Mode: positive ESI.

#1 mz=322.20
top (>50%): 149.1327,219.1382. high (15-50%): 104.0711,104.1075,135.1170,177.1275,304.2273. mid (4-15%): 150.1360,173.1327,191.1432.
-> By mass alone: 149.1327 C11H17+, 104.1075 C5H14NO+, 104.0711 C4H10NO2+. Often a marker: 104.1075 (choline); isomers are possible. No formula scored well. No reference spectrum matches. tR 2437 s.

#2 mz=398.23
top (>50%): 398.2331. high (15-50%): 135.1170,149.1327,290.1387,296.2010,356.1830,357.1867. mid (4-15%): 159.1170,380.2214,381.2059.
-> By mass alone: 159.1170 C12H15+, 149.1327 C11H17+. No formula scored well. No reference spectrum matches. tR 2438 s.

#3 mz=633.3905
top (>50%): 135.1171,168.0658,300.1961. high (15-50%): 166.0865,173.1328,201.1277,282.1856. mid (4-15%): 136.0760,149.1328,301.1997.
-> By mass alone: 149.1328 C11H17+. No formula scored well. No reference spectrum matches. tR 2438 s.

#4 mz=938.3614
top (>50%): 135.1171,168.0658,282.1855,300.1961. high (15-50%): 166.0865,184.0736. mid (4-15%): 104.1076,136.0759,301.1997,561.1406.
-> By mass alone: 104.1076 C5H14NO+. No formula scored well. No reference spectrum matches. tR 2439 s.

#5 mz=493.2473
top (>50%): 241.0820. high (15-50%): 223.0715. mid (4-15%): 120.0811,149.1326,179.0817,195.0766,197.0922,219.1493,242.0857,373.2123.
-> By mass alone: 149.1326 C11H17+, 120.0811 C8H10N+. No formula scored well. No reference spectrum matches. tR 2441 s.

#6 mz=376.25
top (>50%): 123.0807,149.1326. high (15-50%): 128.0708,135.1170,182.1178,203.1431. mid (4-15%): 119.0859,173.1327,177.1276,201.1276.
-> By mass alone: 149.1326 C11H17+, 119.0859 C9H11+. No formula scored well. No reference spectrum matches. tR 2441 s.

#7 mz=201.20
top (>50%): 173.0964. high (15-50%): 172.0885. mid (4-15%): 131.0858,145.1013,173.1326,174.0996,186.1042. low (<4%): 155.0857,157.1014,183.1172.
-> No formula scored well. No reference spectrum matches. tR 2442 s.

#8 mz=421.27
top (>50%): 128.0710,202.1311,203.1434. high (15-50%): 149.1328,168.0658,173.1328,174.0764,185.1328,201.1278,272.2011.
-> By mass alone: 149.1328 C11H17+, 128.0710 C6H10NO2+. No formula scored well. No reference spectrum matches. tR 2444 s.

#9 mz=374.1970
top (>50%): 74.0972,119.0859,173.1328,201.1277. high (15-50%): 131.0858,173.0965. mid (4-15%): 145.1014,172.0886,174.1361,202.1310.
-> By mass alone: 145.1014 C11H13+, 131.0858 C10H11+, 119.0859 C9H11+, 74.0972 C4H12N+. No formula scored well. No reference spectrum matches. tR 2445 s.

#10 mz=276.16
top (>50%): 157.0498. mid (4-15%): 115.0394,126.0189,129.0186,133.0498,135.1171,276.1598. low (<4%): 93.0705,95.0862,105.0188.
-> By mass alone: 126.0189 C5H4NO3+, 115.0394 C5H7O3+. No formula scored well. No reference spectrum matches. tR 2451 s.

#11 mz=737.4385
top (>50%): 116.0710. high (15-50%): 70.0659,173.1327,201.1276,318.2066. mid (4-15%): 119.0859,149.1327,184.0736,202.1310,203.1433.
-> By mass alone: 149.1327 C11H17+, 119.0859 C9H11+, 116.0710 C5H10NO2+, 70.0659 C4H8N+. Often a marker: 70.0659 (proline immonium); isomers are possible. No formula scored well. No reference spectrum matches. tR 2451 s.

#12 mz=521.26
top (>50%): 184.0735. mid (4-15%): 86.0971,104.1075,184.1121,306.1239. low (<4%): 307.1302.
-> By mass alone: 104.1075 C5H14NO+, 86.0971 C5H12N+. No formula scored well. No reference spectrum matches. tR 2458 s.

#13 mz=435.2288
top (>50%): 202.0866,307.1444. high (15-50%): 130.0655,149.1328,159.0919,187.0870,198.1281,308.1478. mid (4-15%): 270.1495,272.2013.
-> By mass alone: 159.0919 C10H11N2+, 149.1328 C11H17+, 130.0655 C9H8N+. Often a marker: 159.0919 (tryptophan immonium), 130.0655 (indole methylene); isomers are possible. No formula scored well. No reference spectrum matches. tR 2458 s.

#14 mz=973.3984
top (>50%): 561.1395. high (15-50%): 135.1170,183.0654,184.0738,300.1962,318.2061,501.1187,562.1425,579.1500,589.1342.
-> No formula scored well. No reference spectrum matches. tR 2458 s.

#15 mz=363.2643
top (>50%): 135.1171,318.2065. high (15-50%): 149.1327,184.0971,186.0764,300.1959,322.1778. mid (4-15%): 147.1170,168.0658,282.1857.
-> By mass alone: 149.1327 C11H17+, 147.1170 C11H15+. No formula scored well. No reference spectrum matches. tR 2461 s.

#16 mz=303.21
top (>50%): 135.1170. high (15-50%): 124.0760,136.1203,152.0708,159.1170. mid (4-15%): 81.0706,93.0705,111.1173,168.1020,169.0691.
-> By mass alone: 159.1170 C12H15+, 111.1173 C8H15+, 93.0705 C7H9+, 81.0706 C6H9+. No formula scored well. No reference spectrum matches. tR 2463 s.

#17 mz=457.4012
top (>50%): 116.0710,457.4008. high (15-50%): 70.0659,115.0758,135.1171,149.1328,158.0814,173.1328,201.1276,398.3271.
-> By mass alone: 149.1328 C11H17+, 116.0710 C5H10NO2+, 115.0758 C6H11O2+, 70.0659 C4H8N+. Often a marker: 70.0659 (proline immonium); isomers are possible. No formula scored well. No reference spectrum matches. tR 2464 s.

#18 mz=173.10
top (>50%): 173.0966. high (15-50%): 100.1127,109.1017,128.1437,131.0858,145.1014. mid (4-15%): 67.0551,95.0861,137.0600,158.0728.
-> By mass alone: 109.1017 C8H13+, 100.1127 C6H14N+, 95.0861 C7H11+, 67.0551 C5H7+. No formula scored well. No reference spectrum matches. tR 2468 s.

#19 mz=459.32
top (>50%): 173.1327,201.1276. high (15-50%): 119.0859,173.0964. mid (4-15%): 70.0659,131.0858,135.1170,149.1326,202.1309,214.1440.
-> By mass alone: 149.1326 C11H17+, 131.0858 C10H11+, 119.0859 C9H11+, 70.0659 C4H8N+. No formula scored well. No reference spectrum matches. tR 2469 s.

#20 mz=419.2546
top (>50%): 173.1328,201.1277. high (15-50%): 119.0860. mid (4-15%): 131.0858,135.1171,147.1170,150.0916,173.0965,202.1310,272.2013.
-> By mass alone: 147.1170 C11H15+, 131.0858 C10H11+, 119.0860 C9H11+. No formula scored well. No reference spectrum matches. tR 2471 s.

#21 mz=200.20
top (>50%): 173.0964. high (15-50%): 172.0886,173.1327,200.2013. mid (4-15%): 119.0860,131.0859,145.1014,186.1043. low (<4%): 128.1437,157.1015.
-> No formula scored well. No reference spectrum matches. tR 2475 s.

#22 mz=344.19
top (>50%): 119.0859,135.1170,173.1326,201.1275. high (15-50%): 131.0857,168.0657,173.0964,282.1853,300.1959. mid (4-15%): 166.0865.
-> By mass alone: 131.0857 C10H11+, 119.0859 C9H11+. No formula scored well. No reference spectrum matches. tR 2476 s.

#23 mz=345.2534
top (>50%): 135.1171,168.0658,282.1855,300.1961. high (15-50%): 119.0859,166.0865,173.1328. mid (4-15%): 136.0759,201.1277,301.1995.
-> By mass alone: 119.0859 C9H11+. No formula scored well. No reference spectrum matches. tR 2478 s.

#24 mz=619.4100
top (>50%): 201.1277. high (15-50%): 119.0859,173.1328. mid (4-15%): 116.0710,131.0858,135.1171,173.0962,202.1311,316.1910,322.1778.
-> By mass alone: 131.0858 C10H11+, 119.0859 C9H11+, 116.0710 C5H10NO2+. No formula scored well. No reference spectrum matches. tR 2479 s.

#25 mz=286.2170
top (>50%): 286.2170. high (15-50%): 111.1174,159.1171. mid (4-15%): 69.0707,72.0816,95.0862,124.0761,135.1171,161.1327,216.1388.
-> By mass alone: 161.1327 C12H17+, 159.1171 C12H15+, 124.0761 C7H10NO+, 111.1174 C8H15+, 95.0862 C7H11+, 72.0816 C4H10N+, 69.0707 C5H9+. No formula scored well. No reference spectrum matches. tR 2479 s.

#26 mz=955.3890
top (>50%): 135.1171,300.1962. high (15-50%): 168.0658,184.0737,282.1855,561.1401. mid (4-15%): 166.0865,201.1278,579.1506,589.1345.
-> No formula scored well. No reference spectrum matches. tR 2482 s.

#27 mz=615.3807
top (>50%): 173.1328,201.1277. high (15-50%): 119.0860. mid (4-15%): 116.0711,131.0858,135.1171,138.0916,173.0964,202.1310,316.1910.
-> By mass alone: 131.0858 C10H11+, 119.0860 C9H11+, 116.0711 C5H10NO2+. No formula scored well. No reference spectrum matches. tR 2483 s.

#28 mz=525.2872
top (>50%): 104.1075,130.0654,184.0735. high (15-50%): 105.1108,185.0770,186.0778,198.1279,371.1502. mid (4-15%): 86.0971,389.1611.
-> By mass alone: 130.0654 C9H8N+, 104.1075 C5H14NO+, 86.0971 C5H12N+. Often a marker: 130.0654 (indole methylene), 104.1075 (choline); isomers are possible. No formula scored well. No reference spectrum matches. tR 2483 s.

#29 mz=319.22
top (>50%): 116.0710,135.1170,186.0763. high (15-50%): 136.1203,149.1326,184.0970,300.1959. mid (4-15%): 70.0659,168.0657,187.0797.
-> By mass alone: 149.1326 C11H17+, 116.0710 C5H10NO2+, 70.0659 C4H8N+. No formula scored well. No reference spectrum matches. tR 2484 s.

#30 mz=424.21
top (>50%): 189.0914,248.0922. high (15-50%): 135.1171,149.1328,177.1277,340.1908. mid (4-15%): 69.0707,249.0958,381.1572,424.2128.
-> By mass alone: 149.1328 C11H17+, 69.0707 C5H9+. No formula scored well. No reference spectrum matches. tR 2486 s.

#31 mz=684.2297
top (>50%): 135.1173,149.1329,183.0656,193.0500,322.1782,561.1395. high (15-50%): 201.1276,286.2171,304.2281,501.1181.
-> By mass alone: 149.1329 C11H17+. No formula scored well. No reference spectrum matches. tR 2487 s.

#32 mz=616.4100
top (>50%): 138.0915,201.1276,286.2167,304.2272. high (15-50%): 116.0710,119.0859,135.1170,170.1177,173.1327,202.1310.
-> By mass alone: 119.0859 C9H11+, 116.0710 C5H10NO2+. No formula scored well. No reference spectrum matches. tR 2487 s.

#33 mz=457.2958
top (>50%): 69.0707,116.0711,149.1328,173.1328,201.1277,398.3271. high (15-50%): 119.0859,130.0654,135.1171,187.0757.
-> By mass alone: 149.1328 C11H17+, 130.0654 C9H8N+, 119.0859 C9H11+, 116.0711 C5H10NO2+, 69.0707 C5H9+. Often a marker: 130.0654 (indole methylene); isomers are possible. No formula scored well. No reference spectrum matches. tR 2488 s.

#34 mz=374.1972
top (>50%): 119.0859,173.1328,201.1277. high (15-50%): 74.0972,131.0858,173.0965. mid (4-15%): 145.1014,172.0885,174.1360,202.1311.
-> By mass alone: 145.1014 C11H13+, 131.0858 C10H11+, 119.0859 C9H11+, 74.0972 C4H12N+. No formula scored well. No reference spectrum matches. tR 2489 s.

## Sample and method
Organism or sample type: Aspergillus aculeatus
Instrument: Q Exactive
Study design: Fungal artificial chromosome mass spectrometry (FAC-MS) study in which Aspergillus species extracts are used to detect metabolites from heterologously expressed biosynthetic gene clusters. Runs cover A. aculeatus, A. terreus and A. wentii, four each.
Data set: FAC-MS A terreus
